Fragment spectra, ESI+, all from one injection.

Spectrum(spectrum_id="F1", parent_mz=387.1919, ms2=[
    (83.050,4,"C5H7O+"),
    (175.015,37),
    (227.047,4),
    (231.078,6),
    (258.060,4),
    (275.067,9,"C13H11N2O5+"),
    (313.119,16,"C17H17N2O4+ (loss of C4H10O)"),
    (314.122,42),
    (331.131,88,"C17H19N2O5+ (loss of C4H8)"),
    (359.198,7,"C20H27N2O4+ (loss of CO)"),
    (370.186,56),
    (387.193,100,"precursor")
])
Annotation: Best ion formula, uncertain: C21H27N2O5+. This ion alone may not settle the call. Confidence 0.68. Eluted at 0.8 min.

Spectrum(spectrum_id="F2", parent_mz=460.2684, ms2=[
    (119.086,64,"C9H11+"),
    (135.080,22,"C9H11O+"),
    (281.139,13,"C15H21O5+"),
    (415.213,100,"C24H31O6+ (loss of C2H7N)"),
    (453.168,23),
    (460.271,87,"precursor")
])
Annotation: Best ion formula, uncertain: C26H38NO6+. Confidence 0.59. Eluted at 0.8 min.

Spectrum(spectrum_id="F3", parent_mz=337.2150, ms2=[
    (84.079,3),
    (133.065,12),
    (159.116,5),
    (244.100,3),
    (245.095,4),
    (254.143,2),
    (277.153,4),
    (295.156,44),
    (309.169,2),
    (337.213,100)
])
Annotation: Best ion formula, uncertain: C18H34KO3+. This ion alone may not settle the call. Eluted at 0.9 min.

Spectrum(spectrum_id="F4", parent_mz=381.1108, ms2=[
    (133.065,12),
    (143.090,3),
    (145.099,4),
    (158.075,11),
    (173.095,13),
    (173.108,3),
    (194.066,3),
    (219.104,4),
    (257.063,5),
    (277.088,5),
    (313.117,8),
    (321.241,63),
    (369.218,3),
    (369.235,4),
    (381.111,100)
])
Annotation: Best ion formula, uncertain: C20H22KO5+. This ion alone may not settle the call. Eluted at 1.0 min.

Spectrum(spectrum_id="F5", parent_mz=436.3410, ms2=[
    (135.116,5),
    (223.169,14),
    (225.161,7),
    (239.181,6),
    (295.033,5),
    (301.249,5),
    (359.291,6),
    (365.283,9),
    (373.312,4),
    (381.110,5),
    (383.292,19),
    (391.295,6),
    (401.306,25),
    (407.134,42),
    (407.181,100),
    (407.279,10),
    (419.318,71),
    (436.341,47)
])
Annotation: Best ion formula, uncertain: C26H46NO4+. A better scan would help confirm this. Eluted at 1.0 min.

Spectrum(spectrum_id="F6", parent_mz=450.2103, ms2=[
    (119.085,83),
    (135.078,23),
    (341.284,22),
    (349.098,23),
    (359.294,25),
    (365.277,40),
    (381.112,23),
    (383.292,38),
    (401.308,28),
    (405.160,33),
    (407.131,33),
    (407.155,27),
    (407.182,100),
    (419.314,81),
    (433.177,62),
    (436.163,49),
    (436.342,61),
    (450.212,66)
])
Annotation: Small ions: 119.085 C9H11+. Eluted at 1.0 min.

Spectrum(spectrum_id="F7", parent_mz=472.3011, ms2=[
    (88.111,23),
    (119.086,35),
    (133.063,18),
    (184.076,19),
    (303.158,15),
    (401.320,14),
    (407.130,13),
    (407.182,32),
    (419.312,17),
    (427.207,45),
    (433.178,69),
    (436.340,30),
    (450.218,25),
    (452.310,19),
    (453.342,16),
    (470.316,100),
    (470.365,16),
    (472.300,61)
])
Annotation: Best ion formula, uncertain: C23H42N3O7+. The call may need more than this one scan. Some main peaks are unassigned, so the spectrum may be mixed. Eluted at 1.0 min.

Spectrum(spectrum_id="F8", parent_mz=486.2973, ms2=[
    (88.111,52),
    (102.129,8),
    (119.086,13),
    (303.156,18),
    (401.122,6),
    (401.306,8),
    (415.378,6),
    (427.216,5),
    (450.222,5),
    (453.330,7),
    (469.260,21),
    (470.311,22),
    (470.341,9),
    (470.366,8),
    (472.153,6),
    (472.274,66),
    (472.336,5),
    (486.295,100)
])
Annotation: Small ions: 119.086 C9H11+, 88.111 C5H14N+. Eluted at 1.0 min.

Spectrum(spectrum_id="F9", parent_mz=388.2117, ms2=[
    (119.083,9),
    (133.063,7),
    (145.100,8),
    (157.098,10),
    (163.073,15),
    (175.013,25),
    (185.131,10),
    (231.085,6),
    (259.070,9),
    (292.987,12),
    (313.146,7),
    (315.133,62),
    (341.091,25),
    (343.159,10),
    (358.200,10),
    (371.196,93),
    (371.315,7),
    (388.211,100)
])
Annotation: Losses from the precursor: CH2O to 358.200, C8H13NO5 to 185.131. Small ions: 145.100 C11H13+. Eluted at 1.0 min.

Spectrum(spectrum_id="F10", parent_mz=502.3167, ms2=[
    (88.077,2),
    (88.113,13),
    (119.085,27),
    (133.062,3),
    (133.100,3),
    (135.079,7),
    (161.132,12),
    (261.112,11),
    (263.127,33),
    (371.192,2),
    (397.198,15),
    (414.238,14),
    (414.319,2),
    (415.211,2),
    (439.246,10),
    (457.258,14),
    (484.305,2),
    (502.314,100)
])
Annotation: Losses from the precursor: C2H7N to 457.258. Small ions: 161.132 C12H17+, 119.085 C9H11+, 88.113 C5H14N+. Eluted at 1.0 min.

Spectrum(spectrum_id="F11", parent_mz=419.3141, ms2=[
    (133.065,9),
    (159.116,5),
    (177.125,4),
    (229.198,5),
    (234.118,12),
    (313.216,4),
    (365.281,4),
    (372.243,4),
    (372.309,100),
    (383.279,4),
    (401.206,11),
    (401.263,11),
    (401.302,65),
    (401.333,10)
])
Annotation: Ranked ion formulas (unconfirmed): C21H43N2O6+, score 0.12. Losses from the precursor: H2O to 401.302. Eluted at 1.1 min.

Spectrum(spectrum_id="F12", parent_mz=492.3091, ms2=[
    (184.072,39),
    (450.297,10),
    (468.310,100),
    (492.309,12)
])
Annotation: Best ion formula, uncertain: C24H47NO7P+. Eluted at 1.1 min.

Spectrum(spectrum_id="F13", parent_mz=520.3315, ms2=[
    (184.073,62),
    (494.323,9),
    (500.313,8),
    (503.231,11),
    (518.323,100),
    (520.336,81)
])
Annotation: A weak lead: LPC 18:3, C26H48NO7P, [M+H]+. What was isolated is the M+2 isotope of that ion. Confidence 0.65. Eluted at 1.1 min.

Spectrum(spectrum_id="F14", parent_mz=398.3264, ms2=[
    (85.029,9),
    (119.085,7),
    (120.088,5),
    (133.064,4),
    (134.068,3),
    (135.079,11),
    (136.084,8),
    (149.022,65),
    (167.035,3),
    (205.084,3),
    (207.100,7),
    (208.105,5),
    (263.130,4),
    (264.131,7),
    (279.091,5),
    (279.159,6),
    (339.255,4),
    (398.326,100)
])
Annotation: Ion formula C23H44NO4+; adduct and structure open. A better scan would help confirm this. Eluted at 1.1 min.

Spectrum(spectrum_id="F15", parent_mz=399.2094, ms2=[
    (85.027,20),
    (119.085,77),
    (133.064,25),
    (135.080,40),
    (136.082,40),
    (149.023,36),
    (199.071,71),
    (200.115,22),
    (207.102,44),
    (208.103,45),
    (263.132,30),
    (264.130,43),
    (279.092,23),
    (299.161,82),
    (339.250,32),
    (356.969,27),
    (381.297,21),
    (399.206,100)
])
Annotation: Small ions: 119.085 C9H11+. Eluted at 1.1 min.

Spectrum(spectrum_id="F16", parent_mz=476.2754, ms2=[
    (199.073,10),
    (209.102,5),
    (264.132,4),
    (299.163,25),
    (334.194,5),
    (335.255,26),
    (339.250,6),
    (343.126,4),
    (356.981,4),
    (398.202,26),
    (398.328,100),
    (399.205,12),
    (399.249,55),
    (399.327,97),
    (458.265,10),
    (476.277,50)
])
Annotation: Losses from the precursor: H2O to 458.265, C2H8NO4P to 335.255. Eluted at 1.1 min.

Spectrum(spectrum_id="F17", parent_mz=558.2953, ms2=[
    (162.955,5,"C2H5KO4P+"),
    (184.071,2),
    (457.229,1,"C25H39KO3P+"),
    (473.202,5),
    (499.221,21,"C23H41KO7P+ (loss of C3H9N)"),
    (512.334,1),
    (516.306,3),
    (522.346,14),
    (532.280,17,"C24H48KNO7P+ (loss of C2H2)"),
    (532.382,1),
    (558.295,100,"precursor")
])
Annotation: A weak lead: LPC 18:2, C26H50NO7P, [M+K]+. This ion alone may not settle the call. Confidence 0.52. Eluted at 1.2 min.

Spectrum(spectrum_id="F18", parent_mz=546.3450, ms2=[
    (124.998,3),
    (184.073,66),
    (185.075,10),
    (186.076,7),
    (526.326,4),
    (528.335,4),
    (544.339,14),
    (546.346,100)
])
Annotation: A weak lead: LPC 20:4, C28H50NO7P, [M+H]+. What was isolated is the M+2 isotope of that ion. Confidence 0.59. Eluted at 1.2 min.

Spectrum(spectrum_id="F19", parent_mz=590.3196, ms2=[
    (104.106,3,"C5H14NO+"),
    (146.980,3),
    (184.072,5,"C9H12O4+•"),
    (385.274,2,"C25H37O3+"),
    (407.256,4),
    (494.323,11),
    (528.335,2),
    (531.247,37,"C27H41NaO7P+ (loss of C3H9N)"),
    (546.343,40),
    (590.321,100,"precursor")
])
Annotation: Best ion formula, uncertain: C30H50NNaO7P+. Likely class: Glycerophospholipids. A better scan would help confirm this. Confidence 0.82. Eluted at 1.2 min.

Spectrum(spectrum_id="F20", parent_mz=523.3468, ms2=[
    (124.999,7,"C2H6O4P+"),
    (184.073,76,"C5H15NO4P+"),
    (185.076,6),
    (186.076,7),
    (337.274,4,"C21H37O3+"),
    (502.328,15),
    (505.339,5,"C25H50N2O6P+ (loss of H2O)"),
    (520.337,33),
    (523.347,100,"precursor")
])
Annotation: A weak lead: LPC 17:2, C25H48NO7P, [M+NH4]+. Confidence 0.65. Eluted at 1.4 min.

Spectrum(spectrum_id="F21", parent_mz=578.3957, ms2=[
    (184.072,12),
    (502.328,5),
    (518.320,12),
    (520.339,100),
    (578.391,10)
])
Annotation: Ranked ion formulas (unconfirmed): C35H52N3O4+, score 0.11. Eluted at 1.5 min.

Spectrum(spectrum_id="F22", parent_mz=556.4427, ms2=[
    (89.060,3,"C4H9O2+"),
    (133.085,9,"C6H13O3+"),
    (177.111,5),
    (184.073,9,"C9H12O4+•"),
    (327.201,2,"C14H31O8+"),
    (371.227,35,"C16H35O9+"),
    (498.346,3),
    (528.344,4),
    (539.413,5,"C28H59O9+ (loss of NH3)"),
    (546.354,27),
    (556.441,100,"precursor")
])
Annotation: [M+NH4]+ of C28H58O9; a weak lead is Octaethylene glycol monododecyl ether, CCCCCCCCCCCCOCCOCCOCCOCCOCCOCCOCCOCCO or something close to it. Confidence 0.61. Eluted at 1.6 min.
Possible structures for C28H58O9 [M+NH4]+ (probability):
  Octaethylene glycol monododecyl ether, CCCCCCCCCCCCOCCOCCOCCOCCOCCOCCOCCOCCO: 61%
  CC(C)CC(C)CC(CC(C)C)OCCOCCOCCOCCOCCOCCOCCOCCO: 3%
  CCCCCCCCCCC(C)OCCOCCOCCOCCOCCOCCOCCOCCO (in silico): 3%
  something else: 33%

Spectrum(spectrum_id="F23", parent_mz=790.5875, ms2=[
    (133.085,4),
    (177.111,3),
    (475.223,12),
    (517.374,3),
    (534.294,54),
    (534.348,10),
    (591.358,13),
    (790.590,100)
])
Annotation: Best ion formula, uncertain: C39H84NO14+. The call may need more than this one scan. Eluted at 1.7 min.

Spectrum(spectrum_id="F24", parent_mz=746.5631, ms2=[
    (89.060,1,"C4H9O2+"),
    (133.085,4,"C6H13O3+"),
    (177.111,2,"C8H17O4+"),
    (184.072,1),
    (221.137,1,"C10H21O5+"),
    (503.304,1,"C22H47O12+"),
    (507.352,1),
    (525.363,16),
    (547.331,14,"C24H51O13+"),
    (729.535,1,"C37H77O13+ (loss of NH3)"),
    (746.562,100,"precursor")
])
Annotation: Best ion formula, uncertain: C37H80NO13+. Confidence 0.64. Eluted at 1.8 min.
Possible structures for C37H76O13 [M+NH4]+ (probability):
  CCCCCCCCCCCCCOCCOCCOCCOCCOCCOCCOCCOCCOCCOCCOCCOCCO: 11%
  CCCCCCCCCCCC(C)OCCOCCOCCOCCOCCOCCOCCOCCOCCOCCOCCOCCO (in silico): 5%
  CC(C)CCCCCCCCCCOCCOCCOCCOCCOCCOCCOCCOCCOCCOCCOCCOCCO: 4%
  something else: 80%

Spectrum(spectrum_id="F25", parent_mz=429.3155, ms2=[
    (133.085,1),
    (177.113,1),
    (195.122,12,"C8H19O5+"),
    (338.214,1),
    (363.311,10,"C20H43O5+ (loss of C2H3NaO)"),
    (380.339,6),
    (380.369,1),
    (429.319,100,"precursor")
])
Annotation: Best ion formula, uncertain: C22H46NaO6+. This ion alone may not settle the call. Confidence 0.53. Eluted at 1.8 min.

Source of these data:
Organism: Mus musculus
Study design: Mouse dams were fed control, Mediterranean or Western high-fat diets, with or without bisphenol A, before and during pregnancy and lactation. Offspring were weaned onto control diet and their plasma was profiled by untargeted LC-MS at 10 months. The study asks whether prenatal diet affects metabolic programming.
Time: 10 months
Material: plasma
Treatment: maternal Mediterranean high-fat diet, no BPA
Project: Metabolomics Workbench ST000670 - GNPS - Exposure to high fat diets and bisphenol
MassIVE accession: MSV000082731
